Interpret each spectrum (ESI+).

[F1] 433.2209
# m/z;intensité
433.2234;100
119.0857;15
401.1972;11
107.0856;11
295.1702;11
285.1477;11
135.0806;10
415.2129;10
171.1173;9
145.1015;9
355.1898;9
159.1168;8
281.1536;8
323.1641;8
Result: Composition C24H33O7+; not identified further. This scan alone may not settle the call. Elutes at 9.4 min.
Assigned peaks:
  433.2234: C24H33O7+ (precursor)
  355.1898: C22H27O4+ (loss of C2H6O3)
  323.1641: C21H23O3+
  295.1702: C20H23O2+
  285.1477: C18H21O3+
  281.1536: C19H21O2+
  171.1173: C13H15+
  159.1168: C12H15+
  145.1015: C11H13+
  135.0806: C9H11O+
  119.0857: C9H11+
  107.0856: C8H11+

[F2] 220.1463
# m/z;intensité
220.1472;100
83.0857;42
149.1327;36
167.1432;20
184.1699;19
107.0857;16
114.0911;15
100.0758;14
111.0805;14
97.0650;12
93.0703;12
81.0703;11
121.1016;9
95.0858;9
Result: Tentatively 11-chloroundecanamide, NC(=O)CCCCCCCCCCCl or a related isomer (C11H22ClNO, [M+H]+). Elutes at 9.4 min.
Assigned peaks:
  220.1472: C11H23ClNO+ (precursor)
  184.1699: C11H22NO+ (loss of HCl)
  114.0911: C6H12NO+
  111.0805: C7H11O+
  107.0857: C8H11+
  100.0758: C5H10NO+
  97.0650: C6H9O+
  95.0858: C7H11+
  93.0703: C7H9+
  83.0857: C6H11+
  81.0703: C6H9+
Candidates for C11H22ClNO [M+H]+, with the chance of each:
  11-chloroundecanamide, NC(=O)CCCCCCCCCCCl (56%)
  none of these (44%)

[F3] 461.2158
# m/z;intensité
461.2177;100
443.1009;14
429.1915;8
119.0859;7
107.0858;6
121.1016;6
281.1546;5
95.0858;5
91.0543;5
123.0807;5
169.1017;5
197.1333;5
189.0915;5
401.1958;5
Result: Best ion formula, uncertain: C25H33O8+. This scan alone may not settle the call. Elutes at 9.5 min.
Assigned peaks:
  461.2177: C25H33O8+ (precursor)
  429.1915: C24H29O7+ (loss of CH4O)
  401.1958: C23H29O6+ (loss of C2H4O2)
  281.1546: C19H21O2+
  197.1333: C15H17+
  189.0915: C12H13O2+
  169.1017: C13H13+
  123.0807: C8H11O+
  121.1016: C9H13+
  119.0859: C9H11+
  107.0858: C8H11+
  95.0858: C7H11+
  91.0543: C7H7+

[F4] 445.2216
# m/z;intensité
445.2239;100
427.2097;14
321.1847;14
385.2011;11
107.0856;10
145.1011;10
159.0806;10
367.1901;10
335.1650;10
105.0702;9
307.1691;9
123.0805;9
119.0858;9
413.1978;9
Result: Composition C25H33O7+; not identified further. Elutes at 9.5 min.
Assigned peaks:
  445.2239: C25H33O7+ (precursor)
  385.2011: C23H29O5+ (loss of C2H4O2)
  367.1901: C23H27O4+ (loss of C2H6O3)
  335.1650: C22H23O3+
  321.1847: C22H25O2+
  307.1691: C21H23O2+
  159.0806: C11H11O+
  145.1011: C11H13+
  123.0805: C8H11O+
  119.0858: C9H11+
  107.0856: C8H11+
  105.0702: C8H9+
Candidates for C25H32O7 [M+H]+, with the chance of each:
  C=C1C(C2(C)C=CC(=O)C(C)(C)C2CC(=O)OC)CCC2(C)C(C(C)=O)OC(=O)C3OC132 (19%)
  Brasilianoid K, C=C1C2(C)CC3C4(C)C=CC(=O)OC(C)(C)C4CCC3(C)C13C(=O)OC(C)C3(O)C(=O)O2 (3%)
  none of these (78%)

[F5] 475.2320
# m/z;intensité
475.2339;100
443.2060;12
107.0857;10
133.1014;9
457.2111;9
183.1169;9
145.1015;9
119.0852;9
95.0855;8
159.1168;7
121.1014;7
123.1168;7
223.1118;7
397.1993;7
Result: Best ion formula, uncertain: C26H35O8+. Elutes at 9.5 min.
Assigned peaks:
  475.2339: C26H35O8+ (precursor)
  443.2060: C25H31O7+ (loss of CH4O)
  223.1118: C16H15O+
  183.1169: C14H15+
  159.1168: C12H15+
  145.1015: C11H13+
  133.1014: C10H13+
  123.1168: C9H15+
  121.1014: C9H13+
  119.0852: C9H11+
  107.0857: C8H11+
  95.0855: C7H11+

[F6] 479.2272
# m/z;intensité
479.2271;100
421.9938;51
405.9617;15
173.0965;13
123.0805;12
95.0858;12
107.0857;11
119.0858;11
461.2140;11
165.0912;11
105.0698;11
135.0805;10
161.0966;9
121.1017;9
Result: Best ion formula, uncertain: C25H35O9+. Elutes at 9.5 min.
Assigned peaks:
  479.2271: C25H35O9+ (precursor)
  173.0965: C12H13O+
  165.0912: C10H13O2+
  161.0966: C11H13O+
  135.0805: C9H11O+
  123.0805: C8H11O+
  121.1017: C9H13+
  119.0858: C9H11+
  107.0857: C8H11+
  105.0698: C8H9+
  95.0858: C7H11+

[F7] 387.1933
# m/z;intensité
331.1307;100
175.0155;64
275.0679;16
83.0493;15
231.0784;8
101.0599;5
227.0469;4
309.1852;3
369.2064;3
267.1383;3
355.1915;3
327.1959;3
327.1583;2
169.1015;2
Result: Losses from the precursor: C4H8 to 331.1307. Small ions: 101.0599 C5H9O2+, 83.0493 C5H7O+. Ranked ion formulas (unconfirmed): C19H32O6P+, score 0.18. Elutes at 9.6 min.

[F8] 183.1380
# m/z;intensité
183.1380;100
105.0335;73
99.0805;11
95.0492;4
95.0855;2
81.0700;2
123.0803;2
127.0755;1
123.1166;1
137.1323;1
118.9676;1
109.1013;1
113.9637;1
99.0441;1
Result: Best ion formula, uncertain: C11H19O2+. Elutes at 9.6 min.

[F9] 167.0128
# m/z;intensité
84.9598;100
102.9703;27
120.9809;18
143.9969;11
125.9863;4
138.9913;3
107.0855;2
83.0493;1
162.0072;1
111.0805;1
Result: Reads as inorganic or metal-containing ion. Elutes at 9.6 min.

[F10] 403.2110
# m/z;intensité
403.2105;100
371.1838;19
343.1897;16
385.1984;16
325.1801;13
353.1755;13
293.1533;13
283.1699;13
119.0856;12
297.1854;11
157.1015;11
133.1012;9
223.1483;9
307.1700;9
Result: Composition C23H31O6+; not identified further. Elutes at 9.6 min.
Assigned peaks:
  403.2105: C23H31O6+ (precursor)
  353.1755: C22H25O4+ (loss of CH6O2)
  343.1897: C21H27O4+ (loss of C2H4O2)
  325.1801: C21H25O3+ (loss of C2H6O3)
  307.1700: C21H23O2+ (loss of C2H8O4)
  297.1854: C20H25O2+
  293.1533: C20H21O2+
  283.1699: C19H23O2+
  223.1483: C17H19+
  157.1015: C12H13+
  133.1012: C10H13+
  119.0856: C9H11+

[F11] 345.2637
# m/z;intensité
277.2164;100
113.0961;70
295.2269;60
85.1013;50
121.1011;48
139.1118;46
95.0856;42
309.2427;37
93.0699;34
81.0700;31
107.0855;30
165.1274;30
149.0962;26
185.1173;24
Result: Tentatively the lipid FA 18:1;O3 methyl ester (C19H36O5, [M+H]+). Elutes at 9.6 min.
Assigned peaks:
  309.2427: C19H33O3+ (loss of 2 H2O)
  295.2269: C18H31O3+ (loss of CH6O2)
  277.2164: C18H29O2+ (loss of CH8O3)
  185.1173: C10H17O3+
  165.1274: C11H17O+
  149.0962: C10H13O+
  139.1118: C9H15O+
  121.1011: C9H13+
  113.0961: C7H13O+
  107.0855: C8H11+
  95.0856: C7H11+
  93.0699: C7H9+
  85.1013: C6H13+
  81.0700: C6H9+

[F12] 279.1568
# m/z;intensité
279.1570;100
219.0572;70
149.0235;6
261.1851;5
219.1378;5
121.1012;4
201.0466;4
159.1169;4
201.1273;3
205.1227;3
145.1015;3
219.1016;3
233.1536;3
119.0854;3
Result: Best ion formula, uncertain: C14H24NaO4+. Elutes at 9.6 min.

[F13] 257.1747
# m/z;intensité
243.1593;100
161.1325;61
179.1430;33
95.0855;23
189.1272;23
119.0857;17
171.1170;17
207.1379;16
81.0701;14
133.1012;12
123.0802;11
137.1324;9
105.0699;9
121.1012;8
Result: Tentatively the lipid FA 13:2;O2 methyl ester (C14H24O4, [M+H]+). Elutes at 9.6 min.
Assigned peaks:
  243.1593: C13H23O4+ (loss of CH2)
  207.1379: C13H19O2+ (loss of CH6O2)
  189.1272: C13H17O+ (loss of CH8O3)
  179.1430: C12H19O+ (loss of C2H6O3)
  171.1170: C13H15+ (loss of CH10O4)
  161.1325: C12H17+ (loss of C2H8O4)
  137.1324: C10H17+
  133.1012: C10H13+
  123.0802: C8H11O+
  121.1012: C9H13+
  119.0857: C9H11+
  105.0699: C8H9+
  95.0855: C7H11+
  81.0701: C6H9+

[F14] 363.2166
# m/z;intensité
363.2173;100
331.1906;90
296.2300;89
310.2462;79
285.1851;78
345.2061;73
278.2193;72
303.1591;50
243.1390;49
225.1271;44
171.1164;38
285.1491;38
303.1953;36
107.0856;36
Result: Likely formula C21H30O5 ([M+H]+, ion C21H31O5+). Elutes at 9.7 min.
Assigned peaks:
  363.2173: C21H31O5+ (precursor)
  345.2061: C21H29O4+ (loss of H2O)
  331.1906: C20H27O4+ (loss of CH4O)
  303.1953: C19H27O3+ (loss of C2H4O2)
  303.1591: C18H23O4+ (loss of C3H8O)
  285.1851: C19H25O2+ (loss of C2H6O3)
  285.1491: C18H21O3+ (loss of C3H10O2)
  243.1390: C16H19O2+
  171.1164: C13H15+
  107.0856: C8H11+

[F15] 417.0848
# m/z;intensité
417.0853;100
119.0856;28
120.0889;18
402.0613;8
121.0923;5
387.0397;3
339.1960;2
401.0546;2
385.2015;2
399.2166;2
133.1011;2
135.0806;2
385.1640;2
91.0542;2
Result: Small ions: 135.0806 C9H11O+, 133.1011 C10H13+, 119.0856 C9H11+, 91.0542 C7H7+. Ranked ion formulas (unconfirmed): C20H18ClN2O6+, score 0.27. Elutes at 9.7 min.

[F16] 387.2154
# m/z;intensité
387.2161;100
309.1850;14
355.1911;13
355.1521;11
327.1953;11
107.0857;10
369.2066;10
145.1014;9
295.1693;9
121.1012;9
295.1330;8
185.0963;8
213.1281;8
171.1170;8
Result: Best ion formula, uncertain: C23H31O5+. Elutes at 9.8 min.
Assigned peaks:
  387.2161: C23H31O5+ (precursor)
  369.2066: C23H29O4+ (loss of H2O)
  355.1911: C22H27O4+ (loss of CH4O)
  327.1953: C21H27O3+ (loss of C2H4O2)
  309.1850: C21H25O2+ (loss of C2H6O3)
  295.1693: C20H23O2+ (loss of C3H8O3)
  213.1281: C15H17O+
  185.0963: C13H13O+
  171.1170: C13H15+
  145.1014: C11H13+
  121.1012: C9H13+
  107.0857: C8H11+

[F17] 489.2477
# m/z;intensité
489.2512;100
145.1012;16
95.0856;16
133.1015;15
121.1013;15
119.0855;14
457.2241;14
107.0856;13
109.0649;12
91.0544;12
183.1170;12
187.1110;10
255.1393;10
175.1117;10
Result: Best ion formula, uncertain: C27H37O8+. Elutes at 9.8 min.
Assigned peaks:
  489.2512: C27H37O8+ (precursor)
  187.1110: C13H15O+
  183.1170: C14H15+
  175.1117: C12H15O+
  145.1012: C11H13+
  133.1015: C10H13+
  121.1013: C9H13+
  119.0855: C9H11+
  109.0649: C7H9O+
  107.0856: C8H11+
  95.0856: C7H11+
  91.0544: C7H7+

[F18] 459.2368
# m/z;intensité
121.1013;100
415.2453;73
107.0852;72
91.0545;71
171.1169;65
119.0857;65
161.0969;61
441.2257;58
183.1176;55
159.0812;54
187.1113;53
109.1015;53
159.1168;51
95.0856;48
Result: Best ion formula, uncertain: C26H35O7+. Elutes at 9.8 min.
Assigned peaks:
  187.1113: C13H15O+
  183.1176: C14H15+
  171.1169: C13H15+
  161.0969: C11H13O+
  159.1168: C12H15+
  159.0812: C11H11O+
  121.1013: C9H13+
  119.0857: C9H11+
  109.1015: C8H13+
  107.0852: C8H11+
  95.0856: C7H11+
  91.0545: C7H7+

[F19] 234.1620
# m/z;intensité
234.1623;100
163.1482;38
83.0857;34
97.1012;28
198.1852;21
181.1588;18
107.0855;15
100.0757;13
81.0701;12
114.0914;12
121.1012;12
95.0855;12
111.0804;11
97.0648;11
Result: Best ion formula, uncertain: C12H25ClNO+. Elutes at 9.9 min.
Assigned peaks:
  234.1623: C12H25ClNO+ (precursor)
  198.1852: C12H24NO+ (loss of HCl)
  121.1012: C9H13+
  114.0914: C6H12NO+
  111.0804: C7H11O+
  107.0855: C8H11+
  100.0757: C5H10NO+
  97.1012: C7H13+
  97.0648: C6H9O+
  95.0855: C7H11+
  83.0857: C6H11+
  81.0701: C6H9+

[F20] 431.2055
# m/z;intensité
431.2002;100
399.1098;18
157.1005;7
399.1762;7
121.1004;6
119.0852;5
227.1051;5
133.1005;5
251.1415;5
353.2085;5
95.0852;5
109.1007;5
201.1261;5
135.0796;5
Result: Losses from the precursor: C6H12O6 to 251.1415. Small ions: 119.0852 C9H11+, 109.1007 C8H13+, 95.0852 C7H11+. Elutes at 9.9 min.

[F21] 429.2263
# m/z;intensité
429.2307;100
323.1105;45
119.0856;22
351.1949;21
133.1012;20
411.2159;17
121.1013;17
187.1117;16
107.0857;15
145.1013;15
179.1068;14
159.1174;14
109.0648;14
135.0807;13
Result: Composition C25H33O6+; not identified further. This scan alone may not settle the call. Elutes at 9.9 min.
Assigned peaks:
  429.2307: C25H33O6+ (precursor)
  411.2159: C25H31O5+ (loss of H2O)
  351.1949: C23H27O3+ (loss of C2H6O3)
  187.1117: C13H15O+
  179.1068: C11H15O2+
  159.1174: C12H15+
  145.1013: C11H13+
  135.0807: C9H11O+
  133.1012: C10H13+
  121.1013: C9H13+
  119.0856: C9H11+
  109.0648: C7H9O+
  107.0857: C8H11+
Candidates, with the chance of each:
  COC(=O)C1CC2=CC(=O)CCC2(C)CC12C1OC1CC1(C)C2CCC12CCC(=O)O2 as [M+H]+ (13%)
  andilesin A, CC1(C)OC(=O)C=CC2(C)C1CCC13CC4(C)C(=O)C(C)(CC21)C31COC(=O)C1C4O as [M+H]+ (12%)
  C=C1C2CCC3(C)C(C(C)=O)OC(=O)CC13OC1CC(=O)C(C)(C)C(CC(=O)OC)C12C as [M+H-H2O]+ (10%)
  Insuetolide A, CC12CC3C(=O)OCC34OC3(CCC5C(C)(C)OC(=O)C=CC5(C)C3CC4(C)C1=O)C2 as [M+H]+ (7%)
  none of these (58%)

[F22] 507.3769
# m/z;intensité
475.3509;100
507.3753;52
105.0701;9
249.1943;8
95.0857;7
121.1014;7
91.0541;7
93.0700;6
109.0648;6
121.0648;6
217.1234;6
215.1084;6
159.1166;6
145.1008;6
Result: Best ion formula, uncertain: C27H52N2NaO5+. This scan alone may not settle the call. Elutes at 9.9 min.
Assigned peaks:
  507.3753: C27H52N2NaO5+ (precursor)
  475.3509: C26H48N2NaO4+ (loss of CH4O)
  249.1943: C13H26N2NaO+
  159.1166: C12H15+
  145.1008: C11H13+
  121.1014: C9H13+
  121.0648: C8H9O+
  109.0648: C7H9O+
  105.0701: C8H9+
  95.0857: C7H11+
  93.0700: C7H9+
  91.0541: C7H7+

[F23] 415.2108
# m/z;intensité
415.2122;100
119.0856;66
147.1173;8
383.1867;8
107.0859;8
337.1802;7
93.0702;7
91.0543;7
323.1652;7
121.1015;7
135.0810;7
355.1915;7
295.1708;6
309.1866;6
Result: Best ion formula, uncertain: C24H31O6+. Elutes at 9.9 min.
Assigned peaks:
  415.2122: C24H31O6+ (precursor)
  355.1915: C22H27O4+ (loss of C2H4O2)
  337.1802: C22H25O3+ (loss of C2H6O3)
  323.1652: C21H23O3+ (loss of C3H8O3)
  147.1173: C11H15+
  135.0810: C9H11O+
  121.1015: C9H13+
  119.0856: C9H11+
  107.0859: C8H11+
  93.0702: C7H9+
  91.0543: C7H7+

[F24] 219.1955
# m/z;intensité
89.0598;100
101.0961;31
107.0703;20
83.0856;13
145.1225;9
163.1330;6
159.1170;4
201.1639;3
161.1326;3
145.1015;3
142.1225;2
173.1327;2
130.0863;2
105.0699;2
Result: Tentatively 1-[2-(2-butoxyethoxy)ethoxy]butane, CCCCOCCOCCOCCCC or a related isomer (C12H26O3, [M+H]+). Likely class: Organooxygen compounds. Elutes at 10.0 min.
Assigned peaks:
  163.1330: C8H19O3+ (loss of C4H8)
  145.1225: C8H17O2+ (loss of C4H10O)
  107.0703: C4H11O3+
  101.0961: C6H13O+
  83.0856: C6H11+

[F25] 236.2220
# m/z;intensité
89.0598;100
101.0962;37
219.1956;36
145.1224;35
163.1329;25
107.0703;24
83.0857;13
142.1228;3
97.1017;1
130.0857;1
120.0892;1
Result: [M+NH4]+ of C12H26O3, probably 1-[2-(2-butoxyethoxy)ethoxy]butane, CCCCOCCOCCOCCCC. Likely class: Organooxygen compounds. Elutes at 10.0 min.
Assigned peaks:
  219.1956: C12H27O3+ (loss of NH3)
  163.1329: C8H19O3+ (piece *OCCOCCOCCCC)
  107.0703: C4H11O3+
  101.0962: C6H13O+ (piece *CCOCCCC)
  83.0857: C6H11+
Candidates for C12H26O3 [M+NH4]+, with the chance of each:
  1-[2-(2-butoxyethoxy)ethoxy]butane, CCCCOCCOCCOCCCC (80%)
  none of these (20%)

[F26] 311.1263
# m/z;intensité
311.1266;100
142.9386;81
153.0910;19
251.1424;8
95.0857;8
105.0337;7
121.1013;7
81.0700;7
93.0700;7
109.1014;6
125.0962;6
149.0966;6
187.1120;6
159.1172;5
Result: Small ions: 159.1172 C12H15+, 153.0910 C9H13O2+, 125.0962 C8H13O+, 121.1013 C9H13+, 109.1014 C8H13+, 95.0857 C7H11+, 93.0700 C7H9+, 81.0700 C6H9+. Elutes at 10.0 min.

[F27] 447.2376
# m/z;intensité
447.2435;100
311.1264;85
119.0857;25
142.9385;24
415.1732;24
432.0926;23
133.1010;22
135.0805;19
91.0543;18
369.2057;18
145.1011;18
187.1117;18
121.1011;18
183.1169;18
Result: Best ion formula, uncertain: C25H35O7+. Elutes at 10.0 min.
Assigned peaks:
  369.2057: C23H29O4+ (loss of C2H6O3)
  187.1117: C13H15O+
  183.1169: C14H15+
  145.1011: C11H13+
  135.0805: C9H11O+
  133.1010: C10H13+
  121.1011: C9H13+
  119.0857: C9H11+
  91.0543: C7H7+

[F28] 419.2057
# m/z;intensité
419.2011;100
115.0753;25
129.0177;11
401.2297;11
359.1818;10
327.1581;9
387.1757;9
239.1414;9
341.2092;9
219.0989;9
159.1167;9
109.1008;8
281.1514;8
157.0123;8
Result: Losses from the precursor: C6H12O6 to 239.1414. Small ions: 159.1167 C12H15+, 115.0753 C6H11O2+, 109.1008 C8H13+. Elutes at 10.0 min.

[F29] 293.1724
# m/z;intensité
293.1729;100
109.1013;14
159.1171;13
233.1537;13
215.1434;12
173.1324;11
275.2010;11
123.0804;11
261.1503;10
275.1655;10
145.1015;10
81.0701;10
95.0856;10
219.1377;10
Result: Likely formula C15H26O4 ([M+Na]+, ion C15H26NaO4+). Elutes at 10.0 min.
Assigned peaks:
  293.1729: C15H26NaO4+ (precursor)
  233.1537: C15H21O2+ (loss of H5NaO2)
  219.1377: C14H19O2+ (loss of CH7NaO2)
  215.1434: C15H19O+ (loss of H7NaO3)
  173.1324: C13H17+
  159.1171: C12H15+
  145.1015: C11H13+
  123.0804: C8H11O+
  109.1013: C8H13+
  95.0856: C7H11+
  81.0701: C6H9+

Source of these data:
Source given for the study: environmental samples
Acquired on: Q Exactive
Extract: solid phase extraction (PPL), methanol
Method: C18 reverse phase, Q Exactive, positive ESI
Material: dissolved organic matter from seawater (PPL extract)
Setting: Station M
Dataset: Lab ETNP 2017 and 2018
Keywords: DOM, marine metabolomes
Repository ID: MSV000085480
